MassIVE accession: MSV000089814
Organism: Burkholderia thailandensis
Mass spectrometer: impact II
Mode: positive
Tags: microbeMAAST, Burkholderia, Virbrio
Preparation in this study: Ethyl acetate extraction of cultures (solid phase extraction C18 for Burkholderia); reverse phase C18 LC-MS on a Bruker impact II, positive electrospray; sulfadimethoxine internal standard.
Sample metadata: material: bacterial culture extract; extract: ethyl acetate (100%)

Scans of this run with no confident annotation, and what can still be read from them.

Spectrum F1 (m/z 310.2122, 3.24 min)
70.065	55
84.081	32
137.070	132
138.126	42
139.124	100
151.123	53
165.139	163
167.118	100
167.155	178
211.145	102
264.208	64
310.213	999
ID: By mass alone: 167.118 C9H15N2O+, 151.123 C9H15N2+, 137.070 C7H9N2O+, 84.081 C5H10N+, 70.065 C4H8N+. Often a marker: 84.081 (lysine or pipecolate immonium), 70.065 (proline immonium); isomers are possible. No confident formula. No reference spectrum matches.

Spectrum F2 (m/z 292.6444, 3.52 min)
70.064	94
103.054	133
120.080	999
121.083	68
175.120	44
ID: By mass alone: 70.064 C4H8N+. No confident formula. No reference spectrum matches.

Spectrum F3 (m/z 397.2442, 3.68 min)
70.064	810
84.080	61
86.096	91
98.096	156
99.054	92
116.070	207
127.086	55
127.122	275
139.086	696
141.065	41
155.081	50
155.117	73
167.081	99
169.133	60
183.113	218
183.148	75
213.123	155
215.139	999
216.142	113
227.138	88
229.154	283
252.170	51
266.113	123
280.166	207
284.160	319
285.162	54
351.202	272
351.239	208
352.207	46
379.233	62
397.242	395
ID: Likely formula C19H32N4O5 ([M+H]+, ion C19H33N4O5+).
Assigned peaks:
  70.064 C4H8N+
  84.080 C5H10N+
  86.096 C5H12N+
  98.096 C6H12N+
  99.054 C4H7N2O+
  116.070 C5H10NO2+
  127.086 C6H11N2O+
  127.122 C7H15N2+
  139.086 C7H11N2O+
  141.065 C6H9N2O2+
  155.081 C7H11N2O2+
  155.117 C8H15N2O+
  167.081 C8H11N2O2+
  169.133 C9H17N2O+
  183.113 C9H15N2O2+
  183.148 C10H19N2O+
  213.123 C10H17N2O3+
  215.139 C10H19N2O3+
  227.138 C11H19N2O3+
  229.154 C11H21N2O3+
  252.170 C13H22N3O2+
  266.113 C12H16N3O4+
  284.160 C13H22N3O4+
  351.202 C17H27N4O4+ (C2H6O lost)
  351.239 C18H31N4O3+ (CH2O2 lost)
  379.233 C19H31N4O4+ (H2O lost)
  397.242 C19H33N4O5+ precursor

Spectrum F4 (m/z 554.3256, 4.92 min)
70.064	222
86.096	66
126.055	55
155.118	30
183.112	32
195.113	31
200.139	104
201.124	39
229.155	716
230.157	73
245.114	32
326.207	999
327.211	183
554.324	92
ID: By mass alone: 126.055 C6H8NO2+, 86.096 C5H12N+, 70.064 C4H8N+. Often a marker: 70.064 (proline immonium); isomers are possible. No confident formula. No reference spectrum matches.

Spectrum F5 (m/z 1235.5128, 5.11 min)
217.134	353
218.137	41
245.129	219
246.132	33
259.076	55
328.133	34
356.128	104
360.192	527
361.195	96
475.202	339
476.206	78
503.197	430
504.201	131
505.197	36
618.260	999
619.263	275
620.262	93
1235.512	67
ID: Likely formula C29H39N5O8S ([2M+H]+, ion C58H79N10O16S2+). Likely class: Polypeptides. This ion alone may not settle the call.

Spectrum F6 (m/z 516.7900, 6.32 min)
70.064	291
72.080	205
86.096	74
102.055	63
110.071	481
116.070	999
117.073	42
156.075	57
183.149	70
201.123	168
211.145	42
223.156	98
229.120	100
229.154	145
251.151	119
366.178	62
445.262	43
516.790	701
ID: By mass alone: 116.070 C5H10NO2+, 110.071 C5H8N3+, 102.055 C4H8NO2+, 86.096 C5H12N+, 70.064 C4H8N+. Often a marker: 110.071 (histidine immonium), 70.064 (proline immonium); isomers are possible. No confident formula. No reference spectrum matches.

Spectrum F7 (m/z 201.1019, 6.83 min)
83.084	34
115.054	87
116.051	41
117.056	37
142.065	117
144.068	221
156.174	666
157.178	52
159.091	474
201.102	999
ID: Likely formula C12H12N2O ([M+H]+, ion C12H13N2O+).
Ranked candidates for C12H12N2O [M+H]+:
  N-(6-methylquinolin-8-yl)acetamide, CC(=O)Nc1cc(C)cc2cccnc12 45%
  something else 55%
Assigned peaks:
  115.054 C9H7+ (C3H6N2O lost)
  142.065 C10H8N+ (C2H5NO lost)
  144.068 C9H8N2+•
  159.091 C10H11N2+ (C2H2O lost)
  201.102 C12H13N2O+ precursor

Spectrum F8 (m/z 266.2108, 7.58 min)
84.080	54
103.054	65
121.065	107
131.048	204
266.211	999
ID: Best ion formula, uncertain: C16H28NO2+. This scan alone may not settle the call.
Assigned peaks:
  84.080 C5H10N+
  103.054 C8H7+
  121.065 C8H9O+
  131.048 C9H7O+
  266.211 C16H28NO2+ precursor

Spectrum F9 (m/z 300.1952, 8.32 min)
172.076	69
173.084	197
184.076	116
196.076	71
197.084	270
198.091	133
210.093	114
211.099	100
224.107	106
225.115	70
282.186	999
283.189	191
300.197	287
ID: Likely formula C19H25NO2 ([M+H]+, ion C19H26NO2+).

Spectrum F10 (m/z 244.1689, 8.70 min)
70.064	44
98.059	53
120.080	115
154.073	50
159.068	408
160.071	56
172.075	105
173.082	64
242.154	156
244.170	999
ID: [M+H]+ of C16H21NO, probably HHQ, CCCCCCCc1cc(=O)c2ccccc2[nH]1. Likely class: Quinolines and derivatives.
Ranked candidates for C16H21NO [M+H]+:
  HHQ, CCCCCCCc1cc(=O)c2ccccc2[nH]1 83%
  2-(5-methylhexyl)-1H-quinolin-4-one, CC(C)CCCCc1cc(=O)c2ccccc2[nH]1 5%
  something else 12%
Assigned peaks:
  70.064 C4H8N+
  98.059 C5H8NO+
  120.080 C8H10N+
  159.068 C10H9NO+•
  172.075 C11H10NO+ (piece *CCc1cc(=O)c2ccccc2[nH]1)
  173.082 C11H11NO+•
  244.170 C16H22NO+ precursor

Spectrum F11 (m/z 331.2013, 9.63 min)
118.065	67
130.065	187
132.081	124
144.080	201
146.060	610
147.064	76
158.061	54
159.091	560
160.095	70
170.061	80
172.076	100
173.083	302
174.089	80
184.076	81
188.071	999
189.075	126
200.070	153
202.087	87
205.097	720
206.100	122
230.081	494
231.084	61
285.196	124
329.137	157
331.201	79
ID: [M+H]+ of C19H26N2O3, probably Trp-C8:0, CCCCCCCC(=O)NC(Cc1c[nH]c2ccccc12)C(=O)O. Likely class: Carboxylic acids and derivatives.
Ranked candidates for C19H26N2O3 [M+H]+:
  Trp-C8:0, CCCCCCCC(=O)NC(Cc1c[nH]c2ccccc12)C(=O)O 84%
  something else 16%
Assigned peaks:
  118.065 C8H8N+ (piece *c1c[nH]c2ccccc12)
  130.065 C9H8N+ indolylmethyl (quinolinium)
  132.081 C9H10N+ (piece *Cc1c[nH]c2ccccc12)
  144.080 C10H10N+
  146.060 C9H8NO+
  159.091 C10H11N2+ tryptophan immonium
  172.076 C11H10NO+
  173.083 C11H11NO+•
  188.071 C11H10NO2+ (piece *C(Cc1c[nH]c2ccccc12)C(=O)O)
  200.070 C12H10NO2+
  205.097 C11H13N2O2+ (piece *NC(Cc1c[nH]c2ccccc12)C(=O)O)
  230.081 C13H12NO3+
  285.196 C18H25N2O+ (CH2O2 lost)
  331.201 C19H27N2O3+ precursor

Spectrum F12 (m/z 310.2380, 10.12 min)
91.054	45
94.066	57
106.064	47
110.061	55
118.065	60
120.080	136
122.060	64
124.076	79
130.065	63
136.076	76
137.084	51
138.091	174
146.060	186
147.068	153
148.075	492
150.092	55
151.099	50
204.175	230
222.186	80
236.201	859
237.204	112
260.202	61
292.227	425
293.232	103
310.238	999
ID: Ion formula C18H32NO3+; adduct and structure open.
Assigned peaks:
  91.054 C7H7+
  94.066 C6H8N+
  106.064 C7H8N+
  110.061 C6H8NO+
  118.065 C8H8N+
  120.080 C8H10N+
  122.060 C7H8NO+
  124.076 C7H10NO+
  130.065 C9H8N+
  136.076 C8H10NO+
  138.091 C8H12NO+
  146.060 C9H8NO+
  147.068 C9H9NO+•
  148.075 C9H10NO+
  204.175 C14H22N+
  292.227 C18H30NO2+ (H2O lost)
  310.238 C18H32NO3+ precursor

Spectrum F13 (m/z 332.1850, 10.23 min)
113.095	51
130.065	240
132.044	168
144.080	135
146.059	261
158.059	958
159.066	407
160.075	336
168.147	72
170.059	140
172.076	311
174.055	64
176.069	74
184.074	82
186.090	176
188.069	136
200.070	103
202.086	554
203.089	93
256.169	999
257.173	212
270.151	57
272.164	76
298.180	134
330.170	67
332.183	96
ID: Best ion formula, uncertain: C19H26NO4+. This ion alone may not settle the call.
Assigned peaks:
  113.095 C7H13O+
  130.065 C9H8N+
  132.044 C8H6NO+
  144.080 C10H10N+
  146.059 C9H8NO+
  158.059 C10H8NO+
  159.066 C10H9NO+•
  160.075 C10H10NO+
  170.059 C11H8NO+
  172.076 C11H10NO+
  174.055 C10H8NO2+
  176.069 C10H10NO2+
  184.074 C12H10NO+
  186.090 C12H12NO+
  188.069 C11H10NO2+
  200.070 C12H10NO2+
  202.086 C12H12NO2+
  256.169 C17H22NO+ (C2H4O3 lost)
  272.164 C17H22NO2+ (C2H4O2 lost)
  332.183 C19H26NO4+ precursor

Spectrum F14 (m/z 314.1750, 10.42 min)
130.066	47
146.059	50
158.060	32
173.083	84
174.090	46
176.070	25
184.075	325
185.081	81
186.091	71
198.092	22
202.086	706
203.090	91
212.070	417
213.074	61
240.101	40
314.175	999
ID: Formula candidates: C19H24NO3+ (score 0.89, explains 72%). If C19H24NO3+: fragments: 240.101 C15H14NO2+, 212.070 C13H10NO2+, 202.086 C12H12NO2+, 186.091 C12H12NO+, 184.075 C12H10NO+, 174.090 C11H12NO+, 158.060 C10H8NO+, 146.059 C9H8NO+, 130.066 C9H8N+. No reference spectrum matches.

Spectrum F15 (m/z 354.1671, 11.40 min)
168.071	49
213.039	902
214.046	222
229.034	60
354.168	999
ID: Best ion formula, uncertain: C19H25NNaO4+.
Assigned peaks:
  213.039 C10H8NNaO3+•
  354.168 C19H25NNaO4+ precursor

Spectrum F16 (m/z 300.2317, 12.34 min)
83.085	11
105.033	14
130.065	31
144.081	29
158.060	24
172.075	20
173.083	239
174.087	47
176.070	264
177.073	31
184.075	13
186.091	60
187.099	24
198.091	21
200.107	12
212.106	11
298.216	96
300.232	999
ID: Likely formula C20H29NO ([M+H]+, ion C20H30NO+).
